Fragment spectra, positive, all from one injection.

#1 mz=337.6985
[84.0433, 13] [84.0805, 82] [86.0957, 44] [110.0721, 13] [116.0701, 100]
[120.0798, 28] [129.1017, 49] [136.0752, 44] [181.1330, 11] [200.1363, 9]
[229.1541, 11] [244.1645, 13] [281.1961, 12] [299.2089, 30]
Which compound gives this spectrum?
Low-mass fragments fit 116.0701 C5H10NO2+, 86.0957 C5H12N+, 84.0805 C5H10N+. No confident formula. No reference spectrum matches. Retention 136 s.

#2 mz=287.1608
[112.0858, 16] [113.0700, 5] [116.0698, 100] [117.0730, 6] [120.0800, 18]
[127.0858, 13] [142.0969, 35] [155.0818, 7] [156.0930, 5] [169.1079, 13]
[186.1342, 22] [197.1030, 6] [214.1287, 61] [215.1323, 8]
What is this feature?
Low-mass fragments fit 116.0698 C5H10NO2+. No confident formula. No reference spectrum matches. Retention 137 s.

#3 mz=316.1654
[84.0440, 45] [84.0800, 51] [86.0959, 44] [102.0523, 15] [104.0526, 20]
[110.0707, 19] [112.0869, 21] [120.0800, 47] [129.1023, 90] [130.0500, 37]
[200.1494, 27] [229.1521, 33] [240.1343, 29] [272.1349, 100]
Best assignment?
Best ion formula, uncertain: C17H22N3O3+. This ion alone may not settle the call. Retention 138 s.
Fragment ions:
240.1343 C11H18N3O3+ loss of C6H4
130.0500 C5H8NO3+
129.1023 C6H13N2O+
112.0869 C5H10N3+
110.0707 C5H8N3+
86.0959 C5H12N+
84.0800 C5H10N+
84.0440 C4H6NO+

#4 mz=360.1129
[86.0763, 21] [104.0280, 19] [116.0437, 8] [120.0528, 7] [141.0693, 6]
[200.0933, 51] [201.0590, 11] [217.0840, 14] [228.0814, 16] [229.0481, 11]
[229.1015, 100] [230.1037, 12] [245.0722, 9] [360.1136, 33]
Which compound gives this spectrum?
Low-mass fragments fit 141.0693 C11H9+. No confident formula. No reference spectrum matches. Retention 142 s.

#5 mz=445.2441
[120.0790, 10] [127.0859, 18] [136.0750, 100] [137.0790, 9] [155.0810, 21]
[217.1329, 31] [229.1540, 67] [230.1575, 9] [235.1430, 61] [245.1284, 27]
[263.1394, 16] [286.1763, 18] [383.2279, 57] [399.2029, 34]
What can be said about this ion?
Mass differences fit C2H6O to 399.2029. Candidate ion formulas, none certain: C23H33N4O5+ 0.08. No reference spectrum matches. Retention 167 s.

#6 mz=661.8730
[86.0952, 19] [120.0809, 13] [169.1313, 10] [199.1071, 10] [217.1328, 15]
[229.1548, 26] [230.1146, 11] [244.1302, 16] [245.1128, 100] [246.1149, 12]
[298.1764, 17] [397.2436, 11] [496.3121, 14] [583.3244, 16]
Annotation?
Low-mass fragments fit 86.0952 C5H12N+. No confident formula. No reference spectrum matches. Retention 170 s.

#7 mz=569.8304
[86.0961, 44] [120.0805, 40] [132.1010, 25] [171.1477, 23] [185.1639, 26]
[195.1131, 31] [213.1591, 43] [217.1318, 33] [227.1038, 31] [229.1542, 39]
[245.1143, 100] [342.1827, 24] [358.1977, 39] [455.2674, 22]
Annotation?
Low-mass fragments fit 86.0961 C5H12N+. No confident formula. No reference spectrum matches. Retention 171 s.

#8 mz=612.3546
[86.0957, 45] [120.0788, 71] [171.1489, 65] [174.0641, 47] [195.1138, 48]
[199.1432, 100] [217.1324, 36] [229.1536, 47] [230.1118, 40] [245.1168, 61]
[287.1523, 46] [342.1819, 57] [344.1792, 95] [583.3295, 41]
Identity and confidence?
Low-mass fragments fit 86.0957 C5H12N+. No confident formula. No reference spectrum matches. Retention 173 s.

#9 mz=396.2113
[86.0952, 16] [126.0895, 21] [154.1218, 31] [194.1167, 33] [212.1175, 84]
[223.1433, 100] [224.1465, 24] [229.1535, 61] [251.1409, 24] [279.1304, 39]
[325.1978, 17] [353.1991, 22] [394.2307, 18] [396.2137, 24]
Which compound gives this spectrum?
The ion is C19H30N3O6+. A better scan would help confirm this. Retention 181 s.
Fragment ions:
396.2137 precursor
229.1535 C11H21N2O3+
223.1433 C12H19N2O2+
212.1175 C13H14N3+
194.1167 C11H16NO2+
154.1218 C9H16NO+
86.0952 C5H12N+

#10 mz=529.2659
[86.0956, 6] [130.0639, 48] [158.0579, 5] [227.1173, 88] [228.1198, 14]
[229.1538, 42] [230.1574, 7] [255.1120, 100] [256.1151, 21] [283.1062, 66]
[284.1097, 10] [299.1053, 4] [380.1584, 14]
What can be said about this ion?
Best ion formula, uncertain: C27H37N4O7+. This ion alone may not settle the call. Retention 181 s.
Fragment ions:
380.1584 C21H22N3O4+
283.1062 C16H15N2O3+
255.1120 C15H15N2O2+
229.1538 C11H21N2O3+
227.1173 C14H15N2O+
130.0639 C9H8N+
86.0956 C5H12N+

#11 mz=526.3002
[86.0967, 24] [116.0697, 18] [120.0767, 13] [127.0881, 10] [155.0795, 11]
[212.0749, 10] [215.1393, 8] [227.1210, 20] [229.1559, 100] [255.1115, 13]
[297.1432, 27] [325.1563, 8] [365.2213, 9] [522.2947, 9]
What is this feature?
Low-mass fragments fit 116.0697 C5H10NO2+, 86.0967 C5H12N+. No confident formula. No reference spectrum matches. Retention 183 s.

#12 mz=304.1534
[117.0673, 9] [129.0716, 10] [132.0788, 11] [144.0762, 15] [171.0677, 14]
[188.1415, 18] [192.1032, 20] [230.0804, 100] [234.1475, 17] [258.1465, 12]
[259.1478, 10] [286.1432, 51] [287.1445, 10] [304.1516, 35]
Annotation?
Ion C17H22NO4+, likely [M+H]+ of C17H21NO4; structure open. Retention 184 s.
Fragment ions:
304.1516 precursor
286.1432 C17H20NO3+ loss of H2O
258.1465 C16H20NO2+ loss of CH2O2
234.1475 C14H20NO2+ loss of C3H2O2
230.0804 C13H12NO3+ loss of C4H10O
188.1415 C13H18N+
171.0677 C11H9NO+•

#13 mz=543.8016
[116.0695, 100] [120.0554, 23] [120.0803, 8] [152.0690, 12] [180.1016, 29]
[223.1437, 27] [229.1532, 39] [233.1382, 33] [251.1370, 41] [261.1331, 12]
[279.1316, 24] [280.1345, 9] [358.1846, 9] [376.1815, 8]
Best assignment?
Low-mass fragments fit 116.0695 C5H10NO2+. No confident formula. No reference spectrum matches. Retention 185 s.

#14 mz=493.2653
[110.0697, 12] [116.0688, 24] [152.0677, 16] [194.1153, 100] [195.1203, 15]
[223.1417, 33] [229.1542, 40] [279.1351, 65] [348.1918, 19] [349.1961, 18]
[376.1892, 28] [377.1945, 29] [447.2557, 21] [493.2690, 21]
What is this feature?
Ion C24H37N4O7+, likely [M+H]+ of C24H36N4O7; structure open. Retention 185 s.
Fragment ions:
493.2690 precursor
447.2557 C23H35N4O5+ loss of CH2O2
349.1961 C15H29N2O7+
348.1918 C18H26N3O4+
279.1351 C14H19N2O4+
229.1542 C11H21N2O3+
223.1417 C12H19N2O2+

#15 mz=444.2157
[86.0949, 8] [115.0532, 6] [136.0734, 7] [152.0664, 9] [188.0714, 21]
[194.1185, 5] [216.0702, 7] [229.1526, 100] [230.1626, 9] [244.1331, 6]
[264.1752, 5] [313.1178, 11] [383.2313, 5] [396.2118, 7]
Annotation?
Low-mass fragments fit 86.0949 C5H12N+. Candidate ion formulas, none certain: C20H34N3O6S+ 0.10. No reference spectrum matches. Retention 186 s.

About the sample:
Study organism: Homo sapiens
MS platform: maXis
Preparation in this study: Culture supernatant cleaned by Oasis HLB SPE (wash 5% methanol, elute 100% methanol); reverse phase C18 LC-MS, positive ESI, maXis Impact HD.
This injection: method: C18 reverse phase, positive ESI, maXis Impact HD; setting: aerobic; material: culture supernatant; extract: SPE, 100% methanol elution; medium: tryptic soy broth; strain: Streptococcus sp. C150
Project: HMP cultures full set
